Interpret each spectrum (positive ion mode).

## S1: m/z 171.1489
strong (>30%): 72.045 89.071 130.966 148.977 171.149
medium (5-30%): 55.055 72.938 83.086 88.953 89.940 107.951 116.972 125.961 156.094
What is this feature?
Tentative composition C9H19N2O+. tR 6.4 min.

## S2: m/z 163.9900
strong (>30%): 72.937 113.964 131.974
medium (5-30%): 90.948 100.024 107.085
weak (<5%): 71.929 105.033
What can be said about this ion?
Likely inorganic or metal-containing ion. (p = 0.80). tR 6.4 min.

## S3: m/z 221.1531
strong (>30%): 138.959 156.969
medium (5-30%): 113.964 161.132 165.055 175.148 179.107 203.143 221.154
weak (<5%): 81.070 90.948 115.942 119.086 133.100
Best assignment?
Tentative composition C14H21O2+. Much of the strong signal is not assigned to this ion. tR 6.4 min.

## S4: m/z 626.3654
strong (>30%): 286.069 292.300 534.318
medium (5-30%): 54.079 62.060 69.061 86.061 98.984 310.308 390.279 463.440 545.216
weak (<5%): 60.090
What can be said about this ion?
Tentative composition C29H57NO11P+. (p = 0.57). tR 6.4 min.
Peak formulas, by exact mass: 62.060 = C2H8NO+; 86.061 = C4H8NO+; 98.984 = H4O4P+; 286.069 = C8H17NO8P+; 292.300 = C20H38N+; 534.318 = C26H49NO8P+ (C3H8O3 lost)

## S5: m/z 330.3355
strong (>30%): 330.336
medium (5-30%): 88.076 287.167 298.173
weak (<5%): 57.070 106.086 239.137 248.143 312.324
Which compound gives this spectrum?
Tentative composition C20H44NO2+. tR 6.4 min.

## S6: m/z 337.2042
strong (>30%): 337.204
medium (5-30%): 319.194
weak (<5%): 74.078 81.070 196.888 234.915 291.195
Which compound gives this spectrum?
Precursor loses H2O to 319.194. Small ions: 81.070 C6H9+. Candidate ion formulas, none certain: C16H33O5S+ (46% of fragment height). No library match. tR 6.4 min.

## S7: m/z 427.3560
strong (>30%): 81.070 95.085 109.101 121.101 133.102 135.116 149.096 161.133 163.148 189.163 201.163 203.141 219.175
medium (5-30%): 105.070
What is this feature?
Ion C29H47O2+, likely [M+H]+ of C29H46O2; structure open. (p = 0.74). tR 6.5 min.
Peak formulas, by exact mass: 81.070 = C6H9+; 95.085 = C7H11+; 105.070 = C8H9+; 109.101 = C8H13+; 121.101 = C9H13+; 133.102 = C10H13+; 135.116 = C10H15+; 149.096 = C10H13O+; 161.133 = C12H17+; 163.148 = C12H19+; 189.163 = C14H21+; 201.163 = C15H21+; 219.175 = C15H23O+
Chance of each structure for C29H46O2 [M+H]+: 10% CC1(C)CCC2C(=O)CC3(C)C(=CCC4C5(C)CCC(O)C(C)(C)C5CCC43C)C2C1; 5% CC1CCC2(C=O)CCC3(C)C(=CCC4C5(C)CCC(O)C(C)(C)C5CCC43C)C2C1; 5% CC1C(O)CCC2(C)C1CCC1(C)C2CC=C2C3CC(C)(C)CCC3(C=O)CCC21C; 4% CC1CCC2(C)C(=O)C=C3C(CCC4C3(C)CCC3C(C)(C)C(O)CCC43C)C2C1C; 4% C#CC1CCC2(CO)CCC3(C)C(CCC4C5(C)CCC(O)C(C)(C)C5CCC43C)C12; 72% none of these

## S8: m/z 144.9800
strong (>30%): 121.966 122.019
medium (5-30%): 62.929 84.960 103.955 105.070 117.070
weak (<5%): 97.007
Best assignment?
Likely inorganic or metal-containing ion. (p = 0.80). tR 6.5 min.

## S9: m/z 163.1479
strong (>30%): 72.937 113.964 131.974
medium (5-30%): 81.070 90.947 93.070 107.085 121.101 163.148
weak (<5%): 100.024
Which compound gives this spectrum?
Composition C12H19+; not identified further. A better scan would help confirm this. Much of the strong signal is not assigned to this ion. tR 6.5 min.

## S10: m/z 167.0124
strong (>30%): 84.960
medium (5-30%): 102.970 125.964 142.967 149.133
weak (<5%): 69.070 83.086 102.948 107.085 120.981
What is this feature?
Likely inorganic or metal-containing ion. (p = 0.80). tR 6.5 min.

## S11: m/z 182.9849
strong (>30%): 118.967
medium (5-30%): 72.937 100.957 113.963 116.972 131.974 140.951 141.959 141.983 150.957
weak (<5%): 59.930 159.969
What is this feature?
Likely inorganic or metal-containing ion. (p = 0.80). tR 6.5 min.

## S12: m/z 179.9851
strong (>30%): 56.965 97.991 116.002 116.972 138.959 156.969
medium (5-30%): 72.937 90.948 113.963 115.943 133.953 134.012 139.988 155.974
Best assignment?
Likely inorganic or metal-containing ion. (p = 0.80). tR 6.5 min.

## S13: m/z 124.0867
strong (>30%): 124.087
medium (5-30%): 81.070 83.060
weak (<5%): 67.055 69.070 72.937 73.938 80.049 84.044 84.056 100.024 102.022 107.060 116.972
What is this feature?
Composition C6H10N3+; not identified further. tR 6.6 min.

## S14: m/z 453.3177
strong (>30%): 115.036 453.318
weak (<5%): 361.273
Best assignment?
Tentative composition C24H46NaO6+. (p = 0.60). tR 6.6 min.
Peak formulas, by exact mass: 115.036 = C3H8NaO3+; 361.273 = C23H37O3+ (CH9NaO3 lost); 453.318 = precursor
Chance of each structure for C24H46O6 [M+Na]+: 34% Sorbitan stearate, CCCCCCCCCCCCCCCCCC(=O)OCC(O)C1OCC(O)C1O; 66% none of these

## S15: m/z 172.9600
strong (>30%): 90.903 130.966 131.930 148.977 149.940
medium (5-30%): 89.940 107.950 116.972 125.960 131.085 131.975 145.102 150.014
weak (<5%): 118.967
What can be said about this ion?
Likely inorganic or metal-containing ion. (p = 0.80). tR 6.6 min.

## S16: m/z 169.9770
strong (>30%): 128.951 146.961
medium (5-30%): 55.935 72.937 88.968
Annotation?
Likely inorganic or metal-containing ion. (p = 0.80). tR 6.6 min.

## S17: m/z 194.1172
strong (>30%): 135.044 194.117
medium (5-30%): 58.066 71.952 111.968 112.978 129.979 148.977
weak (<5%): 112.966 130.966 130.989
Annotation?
[M]+ of C11H16NO2; best candidate, uncertain: (4-carboxyphenyl)methyl-trimethylazanium, C[N+](C)(C)Cc1ccc(C(=O)O)cc1. (p = 0.52). tR 6.6 min.
Peak formulas, by exact mass: 58.066 = C3H8N+; 135.044 = C8H7O2+ (C3H9N lost); 194.117 = precursor
Chance of each structure for C11H16NO2 [M]+: 52% (4-carboxyphenyl)methyl-trimethylazanium, C[N+](C)(C)Cc1ccc(C(=O)O)cc1; 48% none of these

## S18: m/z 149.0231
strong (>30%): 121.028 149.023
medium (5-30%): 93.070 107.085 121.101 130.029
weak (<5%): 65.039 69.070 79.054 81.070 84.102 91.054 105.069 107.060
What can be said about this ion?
Composition C8H5O3+; not identified further. tR 6.7 min.

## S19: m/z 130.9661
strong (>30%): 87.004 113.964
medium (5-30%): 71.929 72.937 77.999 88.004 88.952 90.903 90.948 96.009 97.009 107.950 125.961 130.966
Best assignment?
Likely inorganic or metal-containing ion. (p = 0.80). tR 6.8 min.

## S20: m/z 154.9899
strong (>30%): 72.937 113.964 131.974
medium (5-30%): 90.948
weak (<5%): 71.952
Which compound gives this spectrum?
Likely inorganic or metal-containing ion. (p = 0.80). tR 6.8 min.

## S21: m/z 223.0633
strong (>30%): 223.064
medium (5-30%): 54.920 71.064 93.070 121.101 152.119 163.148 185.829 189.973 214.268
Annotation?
Likely inorganic or metal-containing ion. A better scan would help confirm this. (p = 0.78). tR 6.8 min.

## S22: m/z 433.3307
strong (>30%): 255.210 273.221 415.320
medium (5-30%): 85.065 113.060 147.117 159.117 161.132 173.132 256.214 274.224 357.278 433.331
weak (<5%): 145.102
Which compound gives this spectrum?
Tentatively Barbourgenin, CC1C2C(CC3C4CCC5CC(O)CCC5(C)C4CCC32C)OC12CCC(CO)CO2 or a related isomer (C27H44O4, [M+H]+). (p = 0.50). tR 6.8 min.
Peak formulas, by exact mass: 85.065 = C5H9O+; 113.060 = C6H9O2+; 145.102 = C11H13+; 147.117 = C11H15+; 159.117 = C12H15+; 161.132 = C12H17+; 173.132 = C13H17+; 255.210 = C19H27+; 273.221 = C19H29O+; 357.278 = C24H37O2+ (C3H8O2 lost); 415.320 = C27H43O3+ (H2O lost); 433.331 = precursor

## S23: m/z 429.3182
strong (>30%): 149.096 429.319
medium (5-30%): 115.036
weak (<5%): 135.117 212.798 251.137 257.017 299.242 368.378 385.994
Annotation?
Ion C22H46NaO6+, likely [M+Na]+ of C22H46O6; structure open. (p = 0.72). tR 6.8 min.
Peak formulas, by exact mass: 115.036 = C3H8NaO3+; 135.117 = C10H15+; 149.096 = C10H13O+; 429.319 = precursor

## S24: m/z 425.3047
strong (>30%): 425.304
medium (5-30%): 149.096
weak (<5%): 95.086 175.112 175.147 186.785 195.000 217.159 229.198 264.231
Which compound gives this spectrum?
Ion C28H41O3+, likely [M+H]+ of C28H40O3; structure open. A better scan would help confirm this. (p = 0.80). tR 6.9 min.
Peak formulas, by exact mass: 95.086 = C7H11+; 149.096 = C10H13O+; 175.112 = C12H15O+; 175.147 = C13H19+; 217.159 = C15H21O+; 425.304 = precursor
Chance of each structure for C28H40O3 [M+H]+: 6% CC1=C2CCC3(C)C(C(=O)C=C4C5CC(C)(C(=O)O)CCC5(C)CCC43C)C2(C)CC1; 3% CC(C)=CCCC(=CCCC(C)=CCCC(C)=CCc1cc(C)cc(C)c1O)C(=O)O; 3% CC1(C(=O)O)CCC2(C)CCC3(C)C(=CCC4C5(C)CCC(=O)C=C5CCC43C)C2C1; 88% none of these

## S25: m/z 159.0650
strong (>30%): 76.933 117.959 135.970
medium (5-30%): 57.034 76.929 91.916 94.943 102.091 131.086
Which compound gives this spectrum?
Likely inorganic or metal-containing ion. (p = 0.80). tR 6.9 min.

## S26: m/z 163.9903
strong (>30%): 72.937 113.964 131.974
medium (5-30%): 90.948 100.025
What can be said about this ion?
Likely inorganic or metal-containing ion. (p = 0.80). tR 6.9 min.

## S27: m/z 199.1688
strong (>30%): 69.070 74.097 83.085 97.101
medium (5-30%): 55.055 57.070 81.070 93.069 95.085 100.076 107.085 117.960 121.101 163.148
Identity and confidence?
Composition C12H23O2+; not identified further. (p = 1.00). tR 7.0 min.
Peak formulas, by exact mass: 55.055 = C4H7+; 57.070 = C4H9+; 69.070 = C5H9+; 81.070 = C6H9+; 83.085 = C6H11+; 93.069 = C7H9+; 95.085 = C7H11+; 97.101 = C7H13+; 107.085 = C8H11+ (C4H12O2 lost); 121.101 = C9H13+ (C3H10O2 lost); 163.148 = C12H19+ (2 H2O lost)
Chance of each structure: 30% 5-Dodecanolide, CCCCCCCC1CCCC(=O)O1 as [M+H]+; 3% 3-hydroxylauric acid, CCCCCCCCCC(O)CC(=O)O as [M+H-H2O]+; 67% none of these

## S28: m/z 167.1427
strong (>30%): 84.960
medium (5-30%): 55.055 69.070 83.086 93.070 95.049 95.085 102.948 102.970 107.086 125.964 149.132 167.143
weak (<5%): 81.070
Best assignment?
Composition C11H19O+; not identified further. Much of the strong signal is not assigned to this ion. tR 7.0 min.

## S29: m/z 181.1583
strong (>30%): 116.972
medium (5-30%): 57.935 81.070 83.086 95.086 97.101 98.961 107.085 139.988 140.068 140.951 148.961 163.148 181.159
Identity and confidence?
Composition C12H21O+; not identified further. A better scan would help confirm this. Much of the strong signal is not assigned to this ion. tR 7.0 min.

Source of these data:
Species: Mus musculus
Instrument: Q Exactive
Study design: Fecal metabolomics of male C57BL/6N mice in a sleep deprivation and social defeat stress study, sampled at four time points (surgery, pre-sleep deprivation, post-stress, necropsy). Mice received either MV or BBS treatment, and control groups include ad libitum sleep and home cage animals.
Sleep: sleep deprivation
Strain: C57BL/6N
Treatment: BBS (control)
Latitude and longitude as deposited: 42.06 N, 87.67 W
Material: stool
Extract: methanol-water (1:1)
Method: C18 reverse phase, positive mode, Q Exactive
Time: pre sleep deprivation
Data set: ONR Primary - Stool
Accession: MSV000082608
